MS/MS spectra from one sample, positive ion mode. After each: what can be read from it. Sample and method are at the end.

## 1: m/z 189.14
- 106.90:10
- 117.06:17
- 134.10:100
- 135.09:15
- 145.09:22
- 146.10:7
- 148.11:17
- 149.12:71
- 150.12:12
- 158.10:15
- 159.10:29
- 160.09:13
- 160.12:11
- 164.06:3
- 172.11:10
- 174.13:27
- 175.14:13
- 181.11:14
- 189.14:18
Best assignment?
Tentative composition C12H17N2+. This scan alone may not settle the call. RT = 742 s

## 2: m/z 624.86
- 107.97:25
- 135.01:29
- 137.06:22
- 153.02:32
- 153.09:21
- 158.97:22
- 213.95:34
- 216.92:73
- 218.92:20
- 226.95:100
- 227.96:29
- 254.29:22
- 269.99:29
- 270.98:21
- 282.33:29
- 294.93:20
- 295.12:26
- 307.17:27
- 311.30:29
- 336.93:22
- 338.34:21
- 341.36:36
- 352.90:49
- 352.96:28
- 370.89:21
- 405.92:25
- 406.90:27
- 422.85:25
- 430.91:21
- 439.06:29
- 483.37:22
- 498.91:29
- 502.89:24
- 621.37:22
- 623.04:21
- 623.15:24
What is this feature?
Likely inorganic or metal-containing ion. Confidence 0.65. RT = 737 s

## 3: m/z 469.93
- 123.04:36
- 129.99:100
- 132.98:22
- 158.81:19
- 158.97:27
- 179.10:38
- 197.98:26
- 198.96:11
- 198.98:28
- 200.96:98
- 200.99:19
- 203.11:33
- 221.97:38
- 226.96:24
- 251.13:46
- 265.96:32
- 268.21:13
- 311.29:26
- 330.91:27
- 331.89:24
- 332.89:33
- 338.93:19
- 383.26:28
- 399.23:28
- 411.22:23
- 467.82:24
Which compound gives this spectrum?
Likely inorganic or metal-containing ion. Confidence 0.65. RT = 734 s

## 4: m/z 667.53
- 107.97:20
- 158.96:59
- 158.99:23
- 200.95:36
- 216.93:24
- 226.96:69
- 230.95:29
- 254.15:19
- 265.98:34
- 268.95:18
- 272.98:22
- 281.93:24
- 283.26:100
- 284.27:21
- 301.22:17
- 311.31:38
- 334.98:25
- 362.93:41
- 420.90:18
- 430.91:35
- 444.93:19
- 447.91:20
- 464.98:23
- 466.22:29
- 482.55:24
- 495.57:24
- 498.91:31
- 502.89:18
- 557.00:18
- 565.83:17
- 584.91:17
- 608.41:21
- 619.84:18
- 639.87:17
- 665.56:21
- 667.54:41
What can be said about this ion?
Likely inorganic or metal-containing ion. Confidence 0.65. RT = 738 s

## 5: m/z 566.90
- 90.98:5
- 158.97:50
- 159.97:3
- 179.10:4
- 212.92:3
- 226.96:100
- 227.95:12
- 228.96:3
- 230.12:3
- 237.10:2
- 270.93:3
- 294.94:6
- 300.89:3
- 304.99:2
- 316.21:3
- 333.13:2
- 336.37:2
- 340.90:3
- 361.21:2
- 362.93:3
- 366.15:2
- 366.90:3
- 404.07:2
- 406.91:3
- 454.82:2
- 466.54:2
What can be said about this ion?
Likely inorganic or metal-containing ion. Confidence 0.80. RT = 742 s

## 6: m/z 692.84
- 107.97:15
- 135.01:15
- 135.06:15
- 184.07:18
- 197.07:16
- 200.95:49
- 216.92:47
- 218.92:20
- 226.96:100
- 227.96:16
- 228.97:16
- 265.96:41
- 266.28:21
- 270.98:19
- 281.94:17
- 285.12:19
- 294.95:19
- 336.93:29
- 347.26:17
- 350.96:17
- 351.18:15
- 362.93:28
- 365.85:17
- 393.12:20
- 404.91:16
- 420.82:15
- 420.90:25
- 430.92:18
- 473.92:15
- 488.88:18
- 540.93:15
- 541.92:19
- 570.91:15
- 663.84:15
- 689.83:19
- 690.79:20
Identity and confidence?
Likely inorganic or metal-containing ion. Confidence 0.65. RT = 734 s

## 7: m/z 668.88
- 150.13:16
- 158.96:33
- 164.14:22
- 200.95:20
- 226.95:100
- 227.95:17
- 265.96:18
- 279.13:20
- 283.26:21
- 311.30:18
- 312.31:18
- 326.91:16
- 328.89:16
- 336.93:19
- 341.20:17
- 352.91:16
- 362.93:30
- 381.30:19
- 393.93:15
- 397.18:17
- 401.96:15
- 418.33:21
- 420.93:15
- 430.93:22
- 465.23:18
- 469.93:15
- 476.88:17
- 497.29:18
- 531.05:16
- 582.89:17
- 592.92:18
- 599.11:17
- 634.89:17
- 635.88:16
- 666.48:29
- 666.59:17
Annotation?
Likely inorganic or metal-containing ion. Confidence 0.65. RT = 742 s

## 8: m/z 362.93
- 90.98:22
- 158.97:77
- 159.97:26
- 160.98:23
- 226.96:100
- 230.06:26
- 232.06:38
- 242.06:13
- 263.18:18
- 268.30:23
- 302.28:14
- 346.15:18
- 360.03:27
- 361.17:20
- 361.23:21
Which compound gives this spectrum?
Likely inorganic or metal-containing ion. This scan alone may not settle the call. Confidence 0.68. RT = 736 s

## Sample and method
Organism or sample type: Homo sapiens
Mass spectrometer: maXis
Preparation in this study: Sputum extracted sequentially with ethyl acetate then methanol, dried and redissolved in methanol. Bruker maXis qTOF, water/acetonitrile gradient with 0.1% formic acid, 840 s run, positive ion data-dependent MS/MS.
Sample: clinical group: cystic fibrosis; material: sputum; method: Bruker maXis qTOF, positive mode, LC-MS/MS; extract: ethyl acetate then methanol
Study: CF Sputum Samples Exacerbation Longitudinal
